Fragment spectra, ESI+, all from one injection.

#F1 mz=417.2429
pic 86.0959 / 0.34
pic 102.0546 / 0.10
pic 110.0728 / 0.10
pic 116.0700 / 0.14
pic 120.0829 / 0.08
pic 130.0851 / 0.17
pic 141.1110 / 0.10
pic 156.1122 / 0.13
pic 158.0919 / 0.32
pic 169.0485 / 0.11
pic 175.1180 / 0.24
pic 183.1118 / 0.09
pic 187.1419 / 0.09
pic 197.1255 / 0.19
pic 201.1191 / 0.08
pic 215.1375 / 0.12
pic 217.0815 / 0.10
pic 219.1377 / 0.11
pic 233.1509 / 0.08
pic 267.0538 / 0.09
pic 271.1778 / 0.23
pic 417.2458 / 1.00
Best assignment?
By mass alone: 158.0919 C6H12N3O2+, 156.1122 C7H14N3O+, 116.0700 C5H10NO2+, 102.0546 C4H8NO2+, 86.0959 C5H12N+. No formula scored well. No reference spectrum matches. Retention 0.7 min.

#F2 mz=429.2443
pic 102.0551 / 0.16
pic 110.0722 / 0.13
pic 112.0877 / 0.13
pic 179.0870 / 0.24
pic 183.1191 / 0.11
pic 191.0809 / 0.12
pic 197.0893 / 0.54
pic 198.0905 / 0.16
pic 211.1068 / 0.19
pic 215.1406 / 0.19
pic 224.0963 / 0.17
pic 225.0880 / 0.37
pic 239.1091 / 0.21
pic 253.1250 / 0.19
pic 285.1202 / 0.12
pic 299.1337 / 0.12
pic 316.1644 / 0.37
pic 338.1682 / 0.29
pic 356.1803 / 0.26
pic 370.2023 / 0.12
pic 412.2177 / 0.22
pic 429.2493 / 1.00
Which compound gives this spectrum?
Neutral losses: NH3 to 412.2177. By mass alone: 102.0551 C4H8NO2+. No formula scored well. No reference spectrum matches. Retention 1.0 min.

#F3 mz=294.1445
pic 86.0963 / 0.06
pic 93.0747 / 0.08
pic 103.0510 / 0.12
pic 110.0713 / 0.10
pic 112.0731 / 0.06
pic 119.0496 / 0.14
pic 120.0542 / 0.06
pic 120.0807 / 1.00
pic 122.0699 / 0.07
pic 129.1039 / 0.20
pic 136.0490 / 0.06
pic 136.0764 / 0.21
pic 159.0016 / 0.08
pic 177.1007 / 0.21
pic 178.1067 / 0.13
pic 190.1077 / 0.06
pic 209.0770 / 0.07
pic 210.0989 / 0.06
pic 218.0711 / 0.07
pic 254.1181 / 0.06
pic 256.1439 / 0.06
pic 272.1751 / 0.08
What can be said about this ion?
C14H20N3O4+; most likely C14H19N3O4 as [M+H]+. No structure assigned. (p = 0.79). Retention 1.9 min.
Assigned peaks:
86.0963 C5H12N+
103.0510 C3H7N2O2+
110.0713 C5H8N3+
119.0496 C8H7O+
120.0807 C8H10N+
178.1067 C7H16NO4+
190.1077 C8H16NO4+
Structure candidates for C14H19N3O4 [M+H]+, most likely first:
Phe-Gly-Ala, CC(NC(=O)CNC(=O)C(N)Cc1ccccc1)C(=O)O, p=0.05
Phe-Ala-Gly, CC(NC(=O)C(N)Cc1ccccc1)C(=O)NCC(=O)O, p=0.05
Gly-Phe-Ala, CC(NC(=O)C(Cc1ccccc1)NC(=O)CN)C(=O)O, p=0.04
Phe-Gln, NC(=O)CCC(NC(=O)C(N)Cc1ccccc1)C(=O)O, p=0.03
something else, p=0.83

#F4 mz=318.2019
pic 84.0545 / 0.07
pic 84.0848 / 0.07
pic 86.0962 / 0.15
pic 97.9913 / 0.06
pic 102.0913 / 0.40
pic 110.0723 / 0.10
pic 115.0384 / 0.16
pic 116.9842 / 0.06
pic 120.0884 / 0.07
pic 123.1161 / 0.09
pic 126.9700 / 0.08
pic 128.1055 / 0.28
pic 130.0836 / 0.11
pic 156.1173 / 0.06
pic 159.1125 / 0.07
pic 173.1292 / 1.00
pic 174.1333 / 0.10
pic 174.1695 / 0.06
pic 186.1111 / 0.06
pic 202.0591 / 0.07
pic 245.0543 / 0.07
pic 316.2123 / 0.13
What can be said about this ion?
Best ion formula, uncertain: C14H28N3O5+. A better scan would help confirm this. Retention 2.1 min.

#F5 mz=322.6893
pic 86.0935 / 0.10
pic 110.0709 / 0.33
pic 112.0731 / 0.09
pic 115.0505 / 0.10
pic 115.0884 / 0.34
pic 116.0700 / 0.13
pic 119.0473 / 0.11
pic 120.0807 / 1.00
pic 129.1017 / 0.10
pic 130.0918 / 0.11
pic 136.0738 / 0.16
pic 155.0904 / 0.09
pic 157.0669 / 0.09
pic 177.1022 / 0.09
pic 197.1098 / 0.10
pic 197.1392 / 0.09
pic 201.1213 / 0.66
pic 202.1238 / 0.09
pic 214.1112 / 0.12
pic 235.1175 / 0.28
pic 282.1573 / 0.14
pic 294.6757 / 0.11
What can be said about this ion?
By mass alone: 120.0807 C8H10N+, 116.0700 C5H10NO2+, 115.0505 C4H7N2O2+, 110.0709 C5H8N3+. No formula scored well. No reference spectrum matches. Retention 2.6 min.

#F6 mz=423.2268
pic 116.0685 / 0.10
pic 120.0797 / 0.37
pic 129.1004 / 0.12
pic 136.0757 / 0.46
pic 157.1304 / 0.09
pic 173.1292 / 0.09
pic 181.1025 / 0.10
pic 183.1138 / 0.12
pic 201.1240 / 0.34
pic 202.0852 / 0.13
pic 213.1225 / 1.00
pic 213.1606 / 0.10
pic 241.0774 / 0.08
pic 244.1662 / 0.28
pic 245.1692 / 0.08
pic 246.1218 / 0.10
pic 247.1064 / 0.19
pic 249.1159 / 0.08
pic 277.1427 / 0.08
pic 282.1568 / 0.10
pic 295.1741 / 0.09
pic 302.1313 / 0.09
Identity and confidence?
Best ion formula, uncertain: C25H31N2O4+. (p = 0.52). Retention 2.6 min.
Assigned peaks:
120.0797 C8H10N+
136.0757 C8H10NO+
202.0852 C12H12NO2+
213.1225 C10H17N2O3+
247.1064 C13H15N2O3+
277.1427 C16H21O4+

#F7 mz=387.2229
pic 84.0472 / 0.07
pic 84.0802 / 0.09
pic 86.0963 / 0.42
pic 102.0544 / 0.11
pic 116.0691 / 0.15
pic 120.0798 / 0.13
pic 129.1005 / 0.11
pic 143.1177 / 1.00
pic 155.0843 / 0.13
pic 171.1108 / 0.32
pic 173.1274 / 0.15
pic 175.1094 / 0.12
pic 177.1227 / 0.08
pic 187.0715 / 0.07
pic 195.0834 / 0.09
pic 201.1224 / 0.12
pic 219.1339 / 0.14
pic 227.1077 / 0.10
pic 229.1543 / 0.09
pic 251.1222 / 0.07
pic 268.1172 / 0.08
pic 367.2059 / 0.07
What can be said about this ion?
By mass alone: 143.1177 C7H15N2O+, 102.0544 C4H8NO2+, 86.0963 C5H12N+, 84.0802 C5H10N+. No formula scored well. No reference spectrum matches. Retention 2.7 min.

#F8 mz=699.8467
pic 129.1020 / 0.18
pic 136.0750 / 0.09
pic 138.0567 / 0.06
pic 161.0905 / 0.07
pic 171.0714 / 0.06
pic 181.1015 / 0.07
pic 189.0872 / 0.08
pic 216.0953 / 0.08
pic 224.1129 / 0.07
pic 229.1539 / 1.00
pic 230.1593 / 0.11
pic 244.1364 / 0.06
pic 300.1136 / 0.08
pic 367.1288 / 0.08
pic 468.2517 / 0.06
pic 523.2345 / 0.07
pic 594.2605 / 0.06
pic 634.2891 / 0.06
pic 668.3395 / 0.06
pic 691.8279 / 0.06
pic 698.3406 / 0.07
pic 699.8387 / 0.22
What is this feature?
By mass alone: 136.0750 C8H10NO+, 129.1020 C6H13N2O+. No formula scored well. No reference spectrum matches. Retention 2.7 min.

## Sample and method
Source: Mus musculus
Instrument: impact
Sample metadata: extract: methanol-water (1:1); material: caecum tissue; method: C18 RP-UHPLC, Bruker Maxis Impact, positive ESI; health: healthy
Data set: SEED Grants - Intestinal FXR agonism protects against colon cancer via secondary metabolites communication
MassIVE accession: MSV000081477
